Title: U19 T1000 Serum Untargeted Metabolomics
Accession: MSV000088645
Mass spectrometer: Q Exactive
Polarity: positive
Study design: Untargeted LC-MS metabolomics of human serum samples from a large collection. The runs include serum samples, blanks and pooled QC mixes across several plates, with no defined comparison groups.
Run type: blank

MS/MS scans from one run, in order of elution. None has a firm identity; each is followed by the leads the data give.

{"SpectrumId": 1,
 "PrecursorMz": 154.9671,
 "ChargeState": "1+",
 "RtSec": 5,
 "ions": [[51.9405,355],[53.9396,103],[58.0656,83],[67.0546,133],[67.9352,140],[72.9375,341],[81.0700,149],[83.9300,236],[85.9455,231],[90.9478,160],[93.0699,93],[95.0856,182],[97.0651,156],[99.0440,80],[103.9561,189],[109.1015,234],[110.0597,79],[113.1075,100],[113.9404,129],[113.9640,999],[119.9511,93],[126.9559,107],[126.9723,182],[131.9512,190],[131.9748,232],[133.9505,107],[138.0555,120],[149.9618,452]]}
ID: Reads as inorganic or metal-containing ion. (p = 0.80)

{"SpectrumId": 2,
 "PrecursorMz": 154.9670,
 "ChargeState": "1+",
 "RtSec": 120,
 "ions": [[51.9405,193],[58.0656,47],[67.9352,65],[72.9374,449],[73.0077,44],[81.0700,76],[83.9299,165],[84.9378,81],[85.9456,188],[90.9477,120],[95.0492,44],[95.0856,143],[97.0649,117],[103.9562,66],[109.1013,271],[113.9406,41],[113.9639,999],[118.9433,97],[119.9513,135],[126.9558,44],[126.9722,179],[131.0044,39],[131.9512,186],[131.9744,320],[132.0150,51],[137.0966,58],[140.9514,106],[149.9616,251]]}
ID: Reads as inorganic or metal-containing ion. (p = 0.80)

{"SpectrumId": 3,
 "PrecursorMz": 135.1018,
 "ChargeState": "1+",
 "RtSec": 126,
 "ions": [[55.9348,141],[59.0496,352,"C3H7O+ loss of C3H8O2"],[67.9875,75],[73.0651,999,"C4H9O+ loss of C2H6O2"],[80.0937,62],[81.0701,134,"C6H9+ loss of 3 H2O"],[89.0598,181,"C4H9O2+ loss of C2H6O"],[90.9477,102],[91.0543,547],[93.0699,86],[95.0855,78],[107.0857,135],[108.1176,65],[113.0251,61],[124.8429,64]]}
ID: Tentatively 2-(2-Ethoxyethoxy)ethanol, CCOCCOCCO (C6H14O3, [M+H]+). The call may need more than this one scan. (p = 0.57).
Structure candidates for C6H14O3 [M+H]+, most likely first: 0.57 2-(2-Ethoxyethoxy)ethanol, CCOCCOCCO; 0.43 something else

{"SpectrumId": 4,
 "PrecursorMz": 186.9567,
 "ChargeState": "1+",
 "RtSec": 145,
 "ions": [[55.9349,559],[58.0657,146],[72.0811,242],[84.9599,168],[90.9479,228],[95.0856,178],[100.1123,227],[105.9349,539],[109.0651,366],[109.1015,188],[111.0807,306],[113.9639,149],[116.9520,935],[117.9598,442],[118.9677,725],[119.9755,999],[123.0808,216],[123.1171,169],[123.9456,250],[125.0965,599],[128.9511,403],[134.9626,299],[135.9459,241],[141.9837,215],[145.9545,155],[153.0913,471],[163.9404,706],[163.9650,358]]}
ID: Reads as inorganic or metal-containing ion. (p = 0.80)

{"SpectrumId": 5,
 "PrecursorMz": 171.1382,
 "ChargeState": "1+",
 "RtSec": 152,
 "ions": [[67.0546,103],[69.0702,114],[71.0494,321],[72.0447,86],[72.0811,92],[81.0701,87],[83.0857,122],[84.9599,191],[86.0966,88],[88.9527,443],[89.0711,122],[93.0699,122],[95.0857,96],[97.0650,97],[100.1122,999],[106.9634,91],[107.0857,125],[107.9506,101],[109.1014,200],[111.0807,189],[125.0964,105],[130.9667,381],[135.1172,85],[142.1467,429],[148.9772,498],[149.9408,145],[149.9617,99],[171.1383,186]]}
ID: Ion C10H19O2+, likely [M+H]+ of C10H18O2; structure open. Some main peaks are unassigned, so the spectrum may be mixed.

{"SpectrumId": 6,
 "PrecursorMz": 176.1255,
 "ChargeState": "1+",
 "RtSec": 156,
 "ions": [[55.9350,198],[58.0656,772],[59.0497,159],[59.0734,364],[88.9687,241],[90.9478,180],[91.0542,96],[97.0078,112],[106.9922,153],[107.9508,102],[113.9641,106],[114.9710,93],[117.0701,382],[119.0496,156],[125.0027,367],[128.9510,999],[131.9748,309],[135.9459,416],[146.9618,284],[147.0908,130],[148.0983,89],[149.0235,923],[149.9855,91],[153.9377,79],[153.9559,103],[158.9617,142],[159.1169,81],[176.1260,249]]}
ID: Unknown.

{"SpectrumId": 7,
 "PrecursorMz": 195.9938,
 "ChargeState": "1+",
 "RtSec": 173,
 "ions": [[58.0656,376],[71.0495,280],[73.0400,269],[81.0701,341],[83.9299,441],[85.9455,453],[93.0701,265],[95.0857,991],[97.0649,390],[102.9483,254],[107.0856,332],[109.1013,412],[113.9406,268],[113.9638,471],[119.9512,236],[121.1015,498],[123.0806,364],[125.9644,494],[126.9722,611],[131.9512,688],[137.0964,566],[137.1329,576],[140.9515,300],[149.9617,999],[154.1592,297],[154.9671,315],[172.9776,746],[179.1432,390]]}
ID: Reads as inorganic or metal-containing ion. (p = 0.80)

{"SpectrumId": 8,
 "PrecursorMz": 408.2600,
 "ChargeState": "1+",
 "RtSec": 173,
 "ions": [[57.0340,33],[58.0657,74],[59.0497,51,"C3H7O+"],[69.0339,43,"C4H5O+"],[73.0288,126,"C3H5O2+"],[73.0651,40,"C4H9O+"],[80.0546,107],[87.0442,999,"C4H7O2+"],[88.0476,42],[89.0598,608,"C4H9O2+"],[90.9767,78],[91.8910,30],[95.0857,34],[97.0650,117,"C6H9O+"],[99.0441,62,"C5H7O2+"],[101.0599,50,"C5H9O2+"],[102.0677,37],[109.0649,40],[113.0599,79,"C6H9O2+"],[115.0755,41,"C6H11O2+"],[117.0701,57,"C9H9+"],[123.0808,61,"C8H11O+"],[131.0707,117,"C6H11O3+"],[133.0863,367,"C6H13O3+"],[155.0991,45],[177.1124,144,"C8H17O4+"],[283.1748,32],[291.1962,47,"C18H27O3+"]]}
ID: Ion C19H38NO8+, likely [M+NH4]+ of C19H34O8; structure open. (p = 0.76)

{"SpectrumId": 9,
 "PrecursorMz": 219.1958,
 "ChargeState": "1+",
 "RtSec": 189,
 "ions": [[55.0548,420,"C4H7+"],[57.0705,62,"C4H9+"],[58.0657,69],[67.0547,66,"C5H7+"],[69.0702,665,"C5H9+"],[70.0737,46],[71.0496,68,"C4H7O+"],[73.0651,594,"C4H9O+"],[74.0684,40],[81.0701,156,"C6H9+"],[82.9452,78],[83.0857,826,"C6H11+"],[84.0892,66],[90.9767,999],[95.0858,119,"C7H11+"],[97.1015,57,"C7H13+"],[101.0962,139,"C6H13O+"],[109.1017,111,"C8H13+"],[111.1170,178,"C8H15+"],[119.0858,80],[121.1017,57],[123.0810,84],[127.1122,39],[145.1017,45],[159.1171,82],[161.0963,57],[163.1122,85],[173.1334,41]]}
ID: Ion C12H27O3+, likely [M+H]+ of C12H26O3; structure open. (p = 0.95).
Structure candidates for C12H26O3 [M+H]+, most likely first: 0.11 8-(4-hydroxybutoxy)octan-1-ol, OCCCCCCCCOCCCCO; 0.89 something else

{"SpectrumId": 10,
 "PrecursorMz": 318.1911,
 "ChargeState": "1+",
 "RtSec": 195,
 "ions": [[58.0656,249],[74.0967,381],[81.0701,204,"C6H9+"],[83.0857,158,"C6H11+"],[85.0650,200,"C5H9O+"],[93.0699,137,"C7H9+"],[95.0856,369,"C7H11+"],[97.0649,709,"C6H9O+"],[99.0441,473,"C5H7O2+"],[99.0805,299,"C6H11O+"],[101.0599,332,"C5H9O2+"],[107.0857,177,"C8H11+"],[109.0651,238,"C7H9O+"],[109.1013,367,"C8H13+"],[111.0806,198,"C7H11O+"],[113.0599,278,"C6H9O2+"],[115.0757,230,"C6H11O2+"],[117.0701,163,"C9H9+"],[119.0858,146,"C9H11+"],[121.1013,273],[123.0807,417,"C8H11O+"],[123.1170,172],[125.0963,183,"C8H13O+"],[137.0966,218,"C9H13O+"],[155.1070,184,"C9H15O2+"],[157.0861,176,"C8H13O3+"],[261.0909,302],[261.1277,999]]}
ID: Composition C15H28NO6+; not identified further. A better scan would help confirm this. (p = 0.94)

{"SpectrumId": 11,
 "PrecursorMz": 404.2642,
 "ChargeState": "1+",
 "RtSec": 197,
 "ions": [[58.0656,216],[74.0967,588],[81.0700,134,"C6H9+"],[93.0700,189,"C7H9+"],[95.0856,460,"C7H11+"],[97.0650,999,"C6H9O+"],[99.0441,526,"C5H7O2+"],[99.0806,214,"C6H11O+"],[101.0599,275,"C5H9O2+"],[107.0857,172,"C8H11+"],[109.0651,324,"C7H9O+"],[109.1015,280,"C8H13+"],[111.0443,170,"C6H7O2+"],[111.0807,355,"C7H11O+"],[113.0598,328,"C6H9O2+"],[115.0757,563,"C6H11O2+"],[117.0700,153,"C9H9+"],[121.1015,272],[123.0808,787,"C8H11O+"],[123.1171,207],[125.0965,171,"C8H13O+"],[137.0965,290,"C9H13O+"],[139.0758,346,"C8H11O2+"],[139.1123,252,"C9H15O+"],[149.0966,152,"C10H13O+"],[153.0914,417,"C9H13O2+"],[169.0862,184,"C9H13O3+"],[176.1437,155,"C12H18N+"]]}
ID: Ion formula probably C20H38NO7+. (p = 0.83)

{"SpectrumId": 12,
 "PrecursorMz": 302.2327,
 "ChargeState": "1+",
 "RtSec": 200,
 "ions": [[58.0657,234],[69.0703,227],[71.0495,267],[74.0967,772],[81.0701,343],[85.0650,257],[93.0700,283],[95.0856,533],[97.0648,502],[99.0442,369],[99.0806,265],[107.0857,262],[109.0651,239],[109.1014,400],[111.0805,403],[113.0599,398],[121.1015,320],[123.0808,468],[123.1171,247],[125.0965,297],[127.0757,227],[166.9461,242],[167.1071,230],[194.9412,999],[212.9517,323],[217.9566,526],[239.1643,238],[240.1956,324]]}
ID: Fragments with one fitting formula: 109.1014 C8H13+, 95.0856 C7H11+, 93.0700 C7H9+, 81.0701 C6H9+, 74.0967 C4H12N+, 69.0703 C5H9+, 58.0657 C3H8N+.

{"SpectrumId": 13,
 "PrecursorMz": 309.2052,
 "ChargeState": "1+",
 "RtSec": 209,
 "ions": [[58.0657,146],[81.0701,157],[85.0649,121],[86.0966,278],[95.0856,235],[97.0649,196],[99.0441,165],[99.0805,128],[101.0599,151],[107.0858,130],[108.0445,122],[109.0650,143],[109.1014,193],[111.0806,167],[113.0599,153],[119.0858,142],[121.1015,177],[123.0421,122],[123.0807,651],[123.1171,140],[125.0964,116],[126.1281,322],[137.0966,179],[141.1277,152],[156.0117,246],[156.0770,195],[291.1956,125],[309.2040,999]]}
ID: Mass differences fit H2O to 291.1956. Fragments with one fitting formula: 137.0966 C9H13O+, 126.1281 C8H16N+, 119.0858 C9H11+, 109.1014 C8H13+, 107.0858 C8H11+, 95.0856 C7H11+, 86.0966 C5H12N+, 81.0701 C6H9+, 58.0657 C3H8N+.

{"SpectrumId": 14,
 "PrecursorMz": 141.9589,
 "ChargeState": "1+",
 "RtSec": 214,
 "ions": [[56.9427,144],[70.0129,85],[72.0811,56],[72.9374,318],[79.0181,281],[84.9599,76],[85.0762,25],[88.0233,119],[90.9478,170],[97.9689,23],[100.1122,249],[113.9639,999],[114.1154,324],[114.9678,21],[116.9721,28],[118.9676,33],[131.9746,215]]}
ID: Mass differences fit CO to 113.9639.

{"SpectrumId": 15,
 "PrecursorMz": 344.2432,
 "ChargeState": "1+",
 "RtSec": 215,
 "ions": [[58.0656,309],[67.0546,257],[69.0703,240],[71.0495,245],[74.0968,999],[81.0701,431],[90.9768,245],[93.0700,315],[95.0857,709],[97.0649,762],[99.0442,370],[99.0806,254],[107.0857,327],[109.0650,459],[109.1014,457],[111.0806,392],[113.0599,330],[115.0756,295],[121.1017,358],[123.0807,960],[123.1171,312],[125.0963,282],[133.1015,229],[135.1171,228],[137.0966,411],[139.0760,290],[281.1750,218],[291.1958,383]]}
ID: Formula candidates: C18H34NO5+, score 0.75. Assuming C18H34NO5+: fragment formulas: 291.1958 C18H27O3+, 281.1750 C16H25O4+, 139.0760 C8H11O2+, 137.0966 C9H13O+, 135.1171 C10H15+, 133.1015 C10H13+, 125.0963 C8H13O+, 123.0807 C8H11O+, 115.0756 C6H11O2+, 113.0599 C6H9O2+, 111.0806 C7H11O+, 109.1014 C8H13+, 109.0650 C7H9O+, 107.0857 C8H11+, 99.0806 C6H11O+, 99.0442 C5H7O2+, 97.0649 C6H9O+, 95.0857 C7H11+, 93.0700 C7H9+, 81.0701 C6H9+, 74.0968 C4H12N+, 71.0495 C4H7O+, 69.0703 C5H9+, 67.0546 C5H7+, 58.0656 C3H8N+.
